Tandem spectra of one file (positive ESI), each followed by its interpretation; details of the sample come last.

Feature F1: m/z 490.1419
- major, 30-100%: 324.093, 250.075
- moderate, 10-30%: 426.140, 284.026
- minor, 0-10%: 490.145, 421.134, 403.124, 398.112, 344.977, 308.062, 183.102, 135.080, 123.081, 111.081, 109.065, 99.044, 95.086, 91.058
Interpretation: Ranked ion formulas (unconfirmed): C24H23F3N3O3S+ (score 0.56, explains 92%). If right, neutral C24H22F3N3O3S, [M+H]+. Assuming C24H23F3N3O3S+: fragment formulas: 111.081 C7H11O+, 109.065 C7H9O+, 99.044 C5H7O2+, 95.086 C7H11+, 91.058 C4H11S+. Retention 10.0 min.

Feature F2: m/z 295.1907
- major, 30-100%: 277.216, 263.164 [C16H23O3+], 165.018, 137.096 [C9H13O+], 123.080, 121.101, 109.101 [C8H13+], 107.086 [C8H11+], 95.086 [C7H11+]
- moderate, 10-30%: 295.190 [precursor], 277.180 [C17H25O3+], 149.133 [C11H17+], 137.060 [C8H9O2+], 133.101, 109.065 [C7H9O+], 97.065 [C6H9O+], 93.070 [C7H9+], 81.070 [C6H9+]
Interpretation: Likely formula C17H26O4 ([M+H]+, ion C17H27O4+). Estimated probability 0.85. Retention 10.0 min.

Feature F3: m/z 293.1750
- major, 30-100%: 237.112 [C13H17O4+], 209.117 [C12H17O3+], 181.049 [C9H9O4+]
- moderate, 10-30%: 153.055 [C8H9O3+], 111.044 [C6H7O2+]
- minor, 0-10%: 293.175 [precursor], 219.102 [C13H15O3+], 195.101 [C11H15O3+], 191.107 [C12H15O2+], 163.039 [C9H7O3+]
Interpretation: Likely formula C17H24O4 ([M+H]+, ion C17H25O4+). Estimated probability 0.84. Retention 10.1 min.

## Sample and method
Source given for the study: environmental samples
Instrument: Q Exactive
Preparation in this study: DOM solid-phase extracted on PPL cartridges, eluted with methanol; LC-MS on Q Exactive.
This injection: extract: PPL solid-phase extraction, methanol; setting: water depth 2 m; material: seawater dissolved organic matter (PPL extract)
Title: DOM - Patagonia Fjord
